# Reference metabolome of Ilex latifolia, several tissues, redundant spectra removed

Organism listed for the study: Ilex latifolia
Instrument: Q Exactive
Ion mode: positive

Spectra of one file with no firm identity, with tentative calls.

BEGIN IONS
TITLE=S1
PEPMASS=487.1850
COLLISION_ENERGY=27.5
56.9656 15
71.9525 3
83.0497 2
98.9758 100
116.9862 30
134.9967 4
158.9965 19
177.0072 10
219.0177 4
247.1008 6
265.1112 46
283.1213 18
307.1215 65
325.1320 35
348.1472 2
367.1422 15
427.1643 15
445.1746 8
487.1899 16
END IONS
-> Mass differences fit C2H4O2 to 427.1643, C6H10O5 to 325.1320, C6H12O6 to 307.1215. No confident formula. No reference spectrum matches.

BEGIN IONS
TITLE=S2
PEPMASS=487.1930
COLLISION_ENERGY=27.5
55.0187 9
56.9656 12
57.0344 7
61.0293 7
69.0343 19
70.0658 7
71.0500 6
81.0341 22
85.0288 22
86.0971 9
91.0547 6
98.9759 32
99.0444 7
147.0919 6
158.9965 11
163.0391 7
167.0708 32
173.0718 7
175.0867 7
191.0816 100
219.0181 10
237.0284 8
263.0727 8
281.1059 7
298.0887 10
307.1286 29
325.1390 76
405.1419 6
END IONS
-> Small ions: 167.0708 C9H11O3+, 147.0919 C9H11N2+, 99.0444 C5H7O2+, 91.0547 C7H7+, 85.0288 C4H5O2+, 81.0341 C5H5O+. No confident formula. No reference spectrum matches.

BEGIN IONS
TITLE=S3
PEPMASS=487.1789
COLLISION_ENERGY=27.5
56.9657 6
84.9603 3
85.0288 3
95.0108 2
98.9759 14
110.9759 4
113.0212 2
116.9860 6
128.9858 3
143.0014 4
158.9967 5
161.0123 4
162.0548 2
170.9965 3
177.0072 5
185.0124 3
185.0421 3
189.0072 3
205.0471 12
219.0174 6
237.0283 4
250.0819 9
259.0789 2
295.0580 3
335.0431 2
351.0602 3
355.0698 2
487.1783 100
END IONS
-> Small ions: 85.0288 C4H5O2+. No confident formula. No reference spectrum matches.

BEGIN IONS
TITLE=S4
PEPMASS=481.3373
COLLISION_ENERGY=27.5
55.0550 36 C4H7+
67.0550 26 C5H7+
69.0342 21 C4H5O+
69.0706 36 C5H9+
81.0706 100 C6H9+
83.0496 15 C5H7O+
85.0289 37 C4H5O2+
85.0652 18 C5H9O+
91.0547 24 C7H7+
93.0707 42 C7H9+
95.0860 80 C7H11+
97.0651 20 C6H9O+
105.0702 23 C8H9+
107.0858 34 C8H11+
109.1014 60 C8H13+
119.0858 19 C9H11+
121.1012 29 C9H13+
123.1169 35 C9H15+
127.0396 16 C6H7O3+
133.1017 20 C10H13+
135.1168 22 C10H15+
137.0596 32 C8H9O2+
137.1323 30 C10H17+
145.1012 29 C11H13+
163.1115 21 C11H15O+
167.0703 38 C9H11O3+
265.2520 24
283.2620 16
END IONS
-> C24H49O9+; most likely C24H48O9 as [M+H]+. No structure assigned. Likely class: Fatty Acyls.

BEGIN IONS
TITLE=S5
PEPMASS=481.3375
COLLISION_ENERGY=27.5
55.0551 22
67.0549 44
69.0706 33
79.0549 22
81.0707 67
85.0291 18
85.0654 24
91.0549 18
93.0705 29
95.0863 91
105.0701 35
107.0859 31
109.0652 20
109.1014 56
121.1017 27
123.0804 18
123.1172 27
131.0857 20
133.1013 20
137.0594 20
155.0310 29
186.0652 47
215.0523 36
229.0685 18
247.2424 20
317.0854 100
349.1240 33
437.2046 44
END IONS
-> Small ions: 133.1013 C10H13+, 131.0857 C10H11+, 123.1172 C9H15+, 123.0804 C8H11O+, 121.1017 C9H13+, 109.1014 C8H13+, 109.0652 C7H9O+, 107.0859 C8H11+, 105.0701 C8H9+, 93.0705 C7H9+, 91.0549 C7H7+, 85.0654 C5H9O+. No confident formula. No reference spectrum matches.

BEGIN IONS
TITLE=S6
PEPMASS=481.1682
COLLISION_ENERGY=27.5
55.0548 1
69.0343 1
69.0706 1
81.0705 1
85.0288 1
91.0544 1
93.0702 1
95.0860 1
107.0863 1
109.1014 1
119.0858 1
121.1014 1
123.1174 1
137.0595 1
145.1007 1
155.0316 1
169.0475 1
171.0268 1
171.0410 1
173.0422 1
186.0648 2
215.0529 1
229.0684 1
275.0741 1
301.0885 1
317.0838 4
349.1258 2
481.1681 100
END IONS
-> Mass differences fit C5H8O4 to 349.1258. Small ions: 123.1174 C9H15+, 121.1014 C9H13+, 119.0858 C9H11+, 109.1014 C8H13+, 95.0860 C7H11+, 93.0702 C7H9+, 91.0544 C7H7+, 85.0288 C4H5O2+, 81.0705 C6H9+. No confident formula. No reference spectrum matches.

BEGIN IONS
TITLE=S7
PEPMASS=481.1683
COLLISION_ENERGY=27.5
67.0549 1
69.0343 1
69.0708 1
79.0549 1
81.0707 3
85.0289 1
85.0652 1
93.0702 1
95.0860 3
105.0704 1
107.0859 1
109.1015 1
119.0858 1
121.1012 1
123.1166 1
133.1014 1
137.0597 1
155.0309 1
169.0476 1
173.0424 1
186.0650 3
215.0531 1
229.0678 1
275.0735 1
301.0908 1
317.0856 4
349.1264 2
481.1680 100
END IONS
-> Mass differences fit C5H8O4 to 349.1264. Small ions: 133.1014 C10H13+, 123.1166 C9H15+, 121.1012 C9H13+, 119.0858 C9H11+, 109.1015 C8H13+, 107.0859 C8H11+, 105.0704 C8H9+, 95.0860 C7H11+, 93.0702 C7H9+, 85.0652 C5H9O+, 85.0289 C4H5O2+, 79.0549 C6H7+. No confident formula. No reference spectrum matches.

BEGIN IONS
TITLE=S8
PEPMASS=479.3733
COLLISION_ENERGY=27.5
55.0552 45 C4H7+
57.0707 37 C4H9+
67.0551 28 C5H7+
69.0707 55 C5H9+
71.0500 14 C4H7O+
71.0863 18 C5H11+
79.0551 21 C6H7+
81.0706 100 C6H9+
83.0862 44 C6H11+
89.0606 16
93.0706 25 C7H9+
95.0862 73 C7H11+
97.1017 42 C7H13+
105.0706 19 C8H9+
107.0863 18 C8H11+
109.0655 20 C7H9O+
109.1015 50 C8H13+
111.1176 16 C8H15+
121.1018 19 C9H13+
123.1173 30 C9H15+
125.0602 67 C7H9O2+
127.0398 24 C6H7O3+
135.0811 19 C9H11O+
137.0598 81 C8H9O2+
139.0760 18 C8H11O2+
167.0704 41 C9H11O3+
177.0917 20 C11H13O2+
461.3632 25 C29H49O4+ (loss of H2O)
END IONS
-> C29H51O5+; most likely C29H50O5 as [M+H]+. No structure assigned.
